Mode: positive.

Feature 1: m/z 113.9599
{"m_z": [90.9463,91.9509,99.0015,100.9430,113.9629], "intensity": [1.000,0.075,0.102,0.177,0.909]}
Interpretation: Reads as inorganic or metal-containing ion. Estimated probability 0.80. It comes off at 731 s.

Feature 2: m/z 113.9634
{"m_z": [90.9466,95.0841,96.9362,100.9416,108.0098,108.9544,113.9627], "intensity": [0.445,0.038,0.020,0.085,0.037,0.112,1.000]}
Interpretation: Reads as inorganic or metal-containing ion. Estimated probability 0.80. It comes off at 732 s.

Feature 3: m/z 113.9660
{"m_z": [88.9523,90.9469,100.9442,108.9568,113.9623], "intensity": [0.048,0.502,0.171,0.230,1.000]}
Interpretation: Reads as inorganic or metal-containing ion. This scan alone may not settle the call. Estimated probability 0.76. It comes off at 733 s.

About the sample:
Organism or sample type: Homo sapiens
Mass spectrometer: maXis
Run details: material: feces
Data set: Danone fermentation study
Accession: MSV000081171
